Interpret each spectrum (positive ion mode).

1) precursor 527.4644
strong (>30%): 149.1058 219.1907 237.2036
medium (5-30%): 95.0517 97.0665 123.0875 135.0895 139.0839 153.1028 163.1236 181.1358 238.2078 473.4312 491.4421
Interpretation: Losses from the precursor: 2 H2O to 491.4421, 3 H2O to 473.4312. Eluted at 7.0 min.

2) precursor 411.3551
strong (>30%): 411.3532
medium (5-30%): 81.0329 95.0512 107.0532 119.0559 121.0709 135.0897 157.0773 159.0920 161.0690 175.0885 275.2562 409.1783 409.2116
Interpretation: Fragments with one fitting formula: 159.0920 C10H11N2+. Possible markers: 159.0920 (tryptophan immonium). Eluted at 7.9 min.

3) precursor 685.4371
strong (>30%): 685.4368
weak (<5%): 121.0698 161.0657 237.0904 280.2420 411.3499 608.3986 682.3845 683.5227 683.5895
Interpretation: The ion is C42H63NaO4P+. Another ion of the same compound would help confirm this. Eluted at 8.2 min.

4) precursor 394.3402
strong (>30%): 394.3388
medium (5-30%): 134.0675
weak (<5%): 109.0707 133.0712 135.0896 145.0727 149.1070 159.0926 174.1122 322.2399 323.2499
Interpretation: Fragments with one fitting formula: 174.1122 C8H16NO3+, 149.1070 C9H13N2+. Eluted at 7.3 min.

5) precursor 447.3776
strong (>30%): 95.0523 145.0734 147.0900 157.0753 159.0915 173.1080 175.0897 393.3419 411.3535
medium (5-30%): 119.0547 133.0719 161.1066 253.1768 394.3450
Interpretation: Fragments with one fitting formula: 159.0915 C10H11N2+. Possible markers: 159.0915 (tryptophan immonium). Eluted at 7.0 min.

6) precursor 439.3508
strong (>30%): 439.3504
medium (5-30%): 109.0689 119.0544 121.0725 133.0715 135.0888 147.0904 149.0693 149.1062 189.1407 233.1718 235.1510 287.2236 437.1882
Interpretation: No annotation. Eluted at 6.7 min.

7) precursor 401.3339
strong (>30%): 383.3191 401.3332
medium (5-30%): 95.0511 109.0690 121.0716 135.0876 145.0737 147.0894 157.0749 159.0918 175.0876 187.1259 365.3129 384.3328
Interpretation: Losses from the precursor: 2 H2O to 365.3129. Fragments with one fitting formula: 159.0918 C10H11N2+. Possible markers: 159.0918 (tryptophan immonium). Eluted at 6.7 min.

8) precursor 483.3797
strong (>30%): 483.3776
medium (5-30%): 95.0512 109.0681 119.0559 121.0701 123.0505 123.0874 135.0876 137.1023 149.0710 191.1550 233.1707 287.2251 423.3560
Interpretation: Not annotated. Eluted at 7.1 min.

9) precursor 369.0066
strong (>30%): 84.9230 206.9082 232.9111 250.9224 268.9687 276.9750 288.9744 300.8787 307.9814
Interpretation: Reads as inorganic or metal-containing ion. Estimated probability 0.65. Eluted at 9.7 min.

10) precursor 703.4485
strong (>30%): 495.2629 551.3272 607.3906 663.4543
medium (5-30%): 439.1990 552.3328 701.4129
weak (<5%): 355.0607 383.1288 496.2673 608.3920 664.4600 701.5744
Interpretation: Best ion formula, uncertain: C42H65NaO5P+. Estimated probability 0.87. Eluted at 8.5 min.
Annotated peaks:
  663.4543 C42H64O4P+ loss of HNaO
  495.2629 C28H41NaO4P+

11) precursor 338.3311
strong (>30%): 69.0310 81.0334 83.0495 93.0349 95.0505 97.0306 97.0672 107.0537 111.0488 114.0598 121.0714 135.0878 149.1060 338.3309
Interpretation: Fragments with one fitting formula: 83.0495 C5H7O+, 81.0334 C5H5O+. Eluted at 6.8 min.

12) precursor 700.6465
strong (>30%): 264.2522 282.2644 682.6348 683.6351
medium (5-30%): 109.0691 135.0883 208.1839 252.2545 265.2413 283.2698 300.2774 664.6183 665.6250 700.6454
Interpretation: Best ion formula, uncertain: C42H86NO6+. A better scan would help confirm this. Much of the strong signal is not assigned to this ion. Eluted at 7.3 min.

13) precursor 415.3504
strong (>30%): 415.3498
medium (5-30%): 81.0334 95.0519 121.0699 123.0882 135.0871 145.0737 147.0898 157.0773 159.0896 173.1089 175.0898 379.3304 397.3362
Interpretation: Fragments with one fitting formula: 81.0334 C5H5O+. Eluted at 6.8 min.

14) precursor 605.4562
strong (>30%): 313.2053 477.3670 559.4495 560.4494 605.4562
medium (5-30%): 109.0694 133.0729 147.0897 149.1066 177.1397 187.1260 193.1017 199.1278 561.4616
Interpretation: Losses from the precursor: CH2O2 to 559.4495. Eluted at 6.7 min.

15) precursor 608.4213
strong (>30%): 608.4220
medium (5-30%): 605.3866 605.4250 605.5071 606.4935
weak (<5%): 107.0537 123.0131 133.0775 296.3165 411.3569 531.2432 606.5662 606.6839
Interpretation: Best ion formula, uncertain: C36H60NNaO3P+. Another ion of the same compound would help confirm this. Eluted at 8.0 min.

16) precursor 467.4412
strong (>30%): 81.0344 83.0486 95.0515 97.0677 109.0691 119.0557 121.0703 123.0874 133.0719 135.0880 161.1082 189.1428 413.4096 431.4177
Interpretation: Losses from the precursor: 3 H2O to 413.4096. Eluted at 7.7 min.

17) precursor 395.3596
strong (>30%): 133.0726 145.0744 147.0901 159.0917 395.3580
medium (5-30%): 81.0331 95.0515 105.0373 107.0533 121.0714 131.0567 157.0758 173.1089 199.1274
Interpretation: Fragments with one fitting formula: 159.0917 C10H11N2+, 157.0758 C10H9N2+, 81.0331 C5H5O+. Possible markers: 159.0917 (tryptophan immonium). Eluted at 6.9 min.

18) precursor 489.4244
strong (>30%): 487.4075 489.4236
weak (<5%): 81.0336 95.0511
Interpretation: Formula candidates: C31H57N2S+ 0.25. Eluted at 7.6 min.

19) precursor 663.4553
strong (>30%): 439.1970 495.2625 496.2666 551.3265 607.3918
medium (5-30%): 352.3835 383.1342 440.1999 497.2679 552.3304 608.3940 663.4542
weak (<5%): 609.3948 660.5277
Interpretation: The ion is C42H64O4P+. A better scan would help confirm this. Eluted at 8.3 min.

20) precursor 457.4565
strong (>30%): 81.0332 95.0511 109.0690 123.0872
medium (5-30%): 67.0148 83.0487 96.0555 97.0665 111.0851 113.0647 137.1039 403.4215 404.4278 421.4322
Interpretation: Fragments with one fitting formula: 83.0487 C5H7O+, 81.0332 C5H5O+. Eluted at 7.3 min.

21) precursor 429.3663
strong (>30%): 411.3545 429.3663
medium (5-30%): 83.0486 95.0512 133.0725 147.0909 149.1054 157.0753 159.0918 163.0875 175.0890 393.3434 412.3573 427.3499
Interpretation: Losses from the precursor: H2O to 411.3545, 2 H2O to 393.3434. Fragments with one fitting formula: 159.0918 C10H11N2+. Possible markers: 159.0918 (tryptophan immonium). Eluted at 6.9 min.

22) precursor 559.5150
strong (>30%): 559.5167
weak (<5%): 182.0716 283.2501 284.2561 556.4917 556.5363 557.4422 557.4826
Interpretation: Reads as inorganic or metal-containing ion. A better scan would help confirm this. Estimated probability 0.78. Eluted at 8.7 min.

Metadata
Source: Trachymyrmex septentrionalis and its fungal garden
MS platform: impact HD
This injection: latitude and longitude as deposited: 39.87 N, 74.53 W; extract: dichloromethane:methanol 2:1; material: fungus garden
Dataset: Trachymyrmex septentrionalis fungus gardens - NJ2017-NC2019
